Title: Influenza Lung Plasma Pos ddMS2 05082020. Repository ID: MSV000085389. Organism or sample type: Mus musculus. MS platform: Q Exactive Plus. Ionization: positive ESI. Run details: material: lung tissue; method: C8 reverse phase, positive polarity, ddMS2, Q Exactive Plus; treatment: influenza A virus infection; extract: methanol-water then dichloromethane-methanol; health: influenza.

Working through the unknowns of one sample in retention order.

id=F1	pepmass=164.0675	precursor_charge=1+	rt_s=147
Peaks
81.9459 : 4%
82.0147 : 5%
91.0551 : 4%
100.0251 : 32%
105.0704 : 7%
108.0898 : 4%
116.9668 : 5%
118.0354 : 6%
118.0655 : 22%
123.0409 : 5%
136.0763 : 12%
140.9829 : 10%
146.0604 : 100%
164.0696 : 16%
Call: Fragments with one fitting formula: 105.0704 C8H9+. Formula: undetermined. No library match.

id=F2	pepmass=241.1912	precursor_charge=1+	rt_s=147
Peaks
55.0551 : 4% (C4H7+)
56.0504 : 2% (C3H6N+)
61.0405 : 17%
79.0553 : 1% (C6H7+)
81.0707 : 28% (C6H9+)
83.0863 : 7% (C6H11+)
98.0971 : 13% (C6H12N+)
99.0813 : 2% (C6H11O+)
100.1128 : 11% (C6H14N+)
116.1076 : 16% (C6H14NO+)
143.1184 : 11% (C7H15N2O+ loss of C6H10O)
159.1134 : 1% (C7H15N2O2+ loss of C6H10)
223.1818 : 2% (C13H23N2O+ loss of H2O)
241.1916 : 100% (C13H25N2O2+ (precursor))
Call: Composition C13H25N2O2+; not identified further. This scan alone may not settle the call.

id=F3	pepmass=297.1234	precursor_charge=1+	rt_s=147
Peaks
81.0707 : 2%
91.0549 : 22% (C7H7+)
103.0548 : 2%
105.0706 : 19% (C8H9+)
118.0419 : 26% (C8H6O+•)
118.0657 : 16% (C8H8N+)
120.0449 : 43% (C7H6NO+)
150.0918 : 100% (C9H12NO+)
151.0760 : 4% (C9H11O2+)
191.0463 : 4% (C9H7N2O3+)
222.0917 : 6% (C15H12NO+ loss of C2H5NO2)
265.0979 : 7% (C16H13N2O2+ loss of CH4O)
269.1292 : 4%
297.1239 : 71% (C17H17N2O3+ (precursor))
Call: Likely formula C17H16N2O3 ([M+H]+, ion C17H17N2O3+).

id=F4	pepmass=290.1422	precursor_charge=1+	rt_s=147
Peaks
56.0505 : 12% (C3H6N+)
58.9959 : 10% (C2H3S+)
67.0552 : 14% (C5H7+)
86.0069 : 13% (C3H4NS+)
91.0551 : 10% (C7H7+)
93.0706 : 15% (C7H9+)
97.0115 : 13% (C5H5S+)
109.1019 : 14% (C8H13+)
132.0120 : 9% (C4H6NO2S+)
154.1231 : 11% (C9H16NO+)
212.1111 : 15% (C11H18NOS+ loss of C2H6O3)
258.1168 : 10% (C12H20NO3S+ loss of CH4O)
273.1156 : 22%
290.1432 : 100% (C13H24NO4S+ (precursor))
Call: Likely formula C13H23NO4S ([M+H]+, ion C13H24NO4S+). Likely class: Carboxylic acids and derivatives.
Chance of each structure for C13H23NO4S [M+H]+: COC(=O)CCCCCCCC1NC(C(=O)O)CS1 (in silico), p=0.19; not listed, p=0.81

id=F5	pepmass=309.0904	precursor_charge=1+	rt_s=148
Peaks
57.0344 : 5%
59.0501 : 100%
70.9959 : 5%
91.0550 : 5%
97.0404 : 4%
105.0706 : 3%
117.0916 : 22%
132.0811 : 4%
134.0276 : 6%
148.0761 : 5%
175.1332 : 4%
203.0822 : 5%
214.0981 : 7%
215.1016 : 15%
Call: Tentative formulas, best first: C14H17N2O4S+ (score 0.56, explains 78%). Top candidate: [M+H]+ of C14H16N2O4S. Assuming C14H17N2O4S+: peaks explained: 203.0822 C11H11N2O2+, 148.0761 C9H10NO+, 134.0276 C4H8NO2S+, 117.0916 C6H13O2+, 91.0550 C7H7+, 70.9959 C3H3S+, 59.0501 C3H7O+, 57.0344 C3H5O+. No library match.

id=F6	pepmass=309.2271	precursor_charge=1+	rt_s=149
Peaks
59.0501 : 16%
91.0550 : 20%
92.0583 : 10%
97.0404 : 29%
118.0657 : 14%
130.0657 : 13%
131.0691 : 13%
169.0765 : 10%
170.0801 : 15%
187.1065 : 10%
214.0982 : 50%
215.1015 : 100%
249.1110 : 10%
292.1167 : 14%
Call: Best ion formula, uncertain: C15H33O6+.

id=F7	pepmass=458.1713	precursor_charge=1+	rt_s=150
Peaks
91.0549 : 8% (C7H7+)
97.0404 : 12% (C4H5N2O+)
107.0498 : 4% (C7H7O+)
118.0657 : 8% (C8H8N+)
130.0656 : 8% (C9H8N+)
134.0605 : 3%
144.0813 : 3%
145.0764 : 3%
169.0766 : 9% (C11H9N2+)
186.1032 : 7% (C11H12N3+)
214.0981 : 66% (C12H12N3O+)
248.1080 : 4% (C17H14NO+)
291.1133 : 6% (C18H15N2O2+)
308.1400 : 100% (C18H18N3O2+)
Call: Best ion formula, uncertain: C26H24N3O5+.

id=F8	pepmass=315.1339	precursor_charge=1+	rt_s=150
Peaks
134.0604 : 8% (C8H8NO+)
184.1001 : 8%
199.1237 : 23% (C13H15N2+)
210.0925 : 7% (C14H12NO+)
211.0869 : 8% (C13H11N2O+)
212.0949 : 15% (C13H12N2O+•)
227.1185 : 100% (C14H15N2O+ loss of C3H4O3)
253.1342 : 10% (C16H17N2O+ loss of CH2O3)
255.1133 : 98% (C15H15N2O2+ loss of C2H4O2)
256.1214 : 6%
269.1290 : 43% (C16H17N2O2+ loss of CH2O2)
287.1396 : 61% (C16H19N2O3+ loss of CO)
297.1239 : 72% (C17H17N2O3+ loss of H2O)
315.1346 : 53% (C17H19N2O4+ (precursor))
Call: [M+H]+ of C17H18N2O4; a weak lead is C=CC1=C(C)C(=O)NC1=Cc1[nH]c(C=O)c(CCC(=O)O)c1C or something close to it.
Chance of each structure for C17H18N2O4 [M+H]+: C=CC1=C(C)C(=O)NC1=Cc1[nH]c(C=O)c(CCC(=O)O)c1C, p=0.41; C=CC1=C(C)C(=Cc2[nH]c(C=O)c(CCC(=O)O)c2C)NC1=O, p=0.23; not listed, p=0.36

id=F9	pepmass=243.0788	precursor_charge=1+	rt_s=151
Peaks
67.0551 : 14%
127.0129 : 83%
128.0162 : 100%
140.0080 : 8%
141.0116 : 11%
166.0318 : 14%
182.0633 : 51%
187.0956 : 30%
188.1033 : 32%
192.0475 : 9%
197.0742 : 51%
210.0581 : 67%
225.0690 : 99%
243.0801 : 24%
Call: Precursor loses H2O to 225.0690, CH2O2 to 197.0742. Fragments with one fitting formula: 67.0551 C5H7+. Formula: undetermined. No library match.

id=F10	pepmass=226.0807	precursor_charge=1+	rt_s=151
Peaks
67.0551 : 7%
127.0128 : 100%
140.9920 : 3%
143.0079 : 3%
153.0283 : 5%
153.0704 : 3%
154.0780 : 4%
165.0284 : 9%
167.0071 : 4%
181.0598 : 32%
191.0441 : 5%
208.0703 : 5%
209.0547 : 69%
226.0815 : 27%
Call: Precursor loses NH3 to 209.0547, CH3NO to 181.0598. Tentative formulas, best first: C7H13N3NaO4+ (score 0.09, explains 80%). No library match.

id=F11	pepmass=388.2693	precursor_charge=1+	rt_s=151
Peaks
55.0551 : 58% (C4H7+)
71.0865 : 19% (C5H11+)
83.0499 : 51% (C5H7O+)
91.0551 : 21% (C7H7+)
93.0707 : 21% (C7H9+)
101.0604 : 100% (C5H9O2+)
111.0446 : 74% (C6H7O2+)
119.0862 : 24% (C9H11+)
129.0552 : 40% (C6H9O3+)
181.0863 : 33% (C10H13O3+)
189.1643 : 26% (C14H21+)
317.2114 : 90%
335.2224 : 71% (C20H31O4+ loss of 2 H2O + NH3)
353.2329 : 98% (C20H33O5+ loss of H2O + NH3)
Call: [M+NH4]+ of C20H34O6; best candidate, uncertain: 6-keto-PGF1a, CCCCCC(O)C=CC1C(O)CC(O)C1CC(=O)CCCCC(=O)O. Likely class: Fatty Acyls.
Chance of each structure for C20H34O6 [M+NH4]+: 6-keto-PGF1a, CCCCCC(O)C=CC1C(O)CC(O)C1CC(=O)CCCCC(=O)O, p=0.61; CCCCCC(O)C=CC1C(O)CC2OC(C(O)CCCC(=O)O)CC21, p=0.05; CCCCCC=CCC(O)C=CC(O)C1CC(O)C(CCCC(=O)O)O1, p=0.04; not listed, p=0.30

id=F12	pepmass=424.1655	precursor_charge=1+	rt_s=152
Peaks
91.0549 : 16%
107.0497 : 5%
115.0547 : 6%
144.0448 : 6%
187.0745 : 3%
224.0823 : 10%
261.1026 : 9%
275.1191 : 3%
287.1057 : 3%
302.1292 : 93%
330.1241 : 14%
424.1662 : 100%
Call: Composition C26H22N3O3+; not identified further.

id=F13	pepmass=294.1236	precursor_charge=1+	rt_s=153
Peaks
72.0816 : 8%
91.0549 : 5% (C7H7+)
120.0449 : 6% (C7H6NO+)
130.0658 : 4% (C9H8N+)
148.0398 : 4% (C8H6NO2+)
161.0714 : 5% (C9H9N2O+)
188.0825 : 23% (C10H10N3O+)
189.0663 : 4% (C10H9N2O2+)
216.0773 : 13% (C11H10N3O2+ loss of C6H6)
249.1026 : 3%
261.1028 : 5%
276.1137 : 33% (C17H14N3O+ loss of H2O)
277.1216 : 39% (C17H15N3O+•)
294.1243 : 100% (C17H16N3O2+ (precursor))
Call: [M+H]+ of C17H15N3O2; best candidate, uncertain: 4-(6-benzyl-4-hydroxy-5-iminopyrazin-2-yl)phenol, N=c1c(Cc2ccccc2)nc(-c2ccc(O)cc2)cn1O.
Chance of each structure for C17H15N3O2 [M+H]+: 4-(6-benzyl-4-hydroxy-5-iminopyrazin-2-yl)phenol, N=c1c(Cc2ccccc2)nc(-c2ccc(O)cc2)cn1O, p=0.56; N=c1c(Cc2ccccc2)nc(-c2cccc(O)c2)cn1O (in silico), p=0.03; not listed, p=0.41

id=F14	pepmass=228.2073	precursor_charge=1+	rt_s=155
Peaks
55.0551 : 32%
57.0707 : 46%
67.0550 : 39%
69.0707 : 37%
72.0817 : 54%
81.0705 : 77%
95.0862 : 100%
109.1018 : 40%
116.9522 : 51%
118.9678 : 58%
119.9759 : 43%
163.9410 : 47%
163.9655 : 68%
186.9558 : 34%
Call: Composition C12H26N3O+; not identified further. This scan alone may not settle the call.

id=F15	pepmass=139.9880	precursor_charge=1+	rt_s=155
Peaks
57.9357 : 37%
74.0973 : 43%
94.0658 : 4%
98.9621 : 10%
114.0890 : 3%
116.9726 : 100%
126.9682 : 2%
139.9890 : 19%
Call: Reads as inorganic or metal-containing ion. This scan alone may not settle the call.
